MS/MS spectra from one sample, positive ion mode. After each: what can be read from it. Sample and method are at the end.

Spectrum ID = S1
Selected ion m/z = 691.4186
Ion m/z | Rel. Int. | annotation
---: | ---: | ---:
301.1394 | 32 | C16H22NaO4+
369.3492 | 24 | 
370.3545 | 30 | 
413.2659 | 100 | 
691.4153 | 38 | C40H60NaO8+ precursor
Call: Best ion formula, uncertain: C40H60NaO8+. A better scan would help confirm this. Eluted at 11.4 min.

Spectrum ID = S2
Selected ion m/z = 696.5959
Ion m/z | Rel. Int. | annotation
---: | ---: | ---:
293.2115 | 2 | C18H29O3+
311.2210 | 3 | C18H31O4+
369.3521 | 25 | C27H45+
579.5323 | 1 | C37H71O4+ loss of C8H7N
581.5411 | 12 | 
679.5656 | 1 | C45H75O4+ loss of NH3
696.5942 | 100 | C45H78NO4+ precursor
Call: Best ion formula, uncertain: C45H78NO4+. A better scan would help confirm this. Eluted at 9.4 min.

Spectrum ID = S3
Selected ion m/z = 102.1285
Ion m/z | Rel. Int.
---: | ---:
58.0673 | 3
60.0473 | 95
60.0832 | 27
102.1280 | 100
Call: Best ion formula, uncertain: C6H16N+. Some main peaks are unassigned, so the spectrum may be mixed. Eluted at 7.9 min.

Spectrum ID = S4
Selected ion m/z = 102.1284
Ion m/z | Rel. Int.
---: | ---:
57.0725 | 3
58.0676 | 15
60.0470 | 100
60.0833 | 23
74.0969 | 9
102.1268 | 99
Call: Best ion formula, uncertain: C6H16N+. Some main peaks are unassigned, so the spectrum may be mixed. Eluted at 11.3 min.

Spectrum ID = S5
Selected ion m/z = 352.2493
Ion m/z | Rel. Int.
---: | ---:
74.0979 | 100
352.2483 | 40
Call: Best ion formula, uncertain: C20H34NO4+. A better scan would help confirm this. Eluted at 11.2 min.

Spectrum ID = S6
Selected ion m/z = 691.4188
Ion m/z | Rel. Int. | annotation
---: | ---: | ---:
301.1410 | 32 | C16H22NaO4+
413.2660 | 100 | 
691.4174 | 36 | C40H60NaO8+ precursor
Call: Composition C40H60NaO8+; not identified further. A better scan would help confirm this. Eluted at 8.3 min.

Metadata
Run type: pooled QC
Project: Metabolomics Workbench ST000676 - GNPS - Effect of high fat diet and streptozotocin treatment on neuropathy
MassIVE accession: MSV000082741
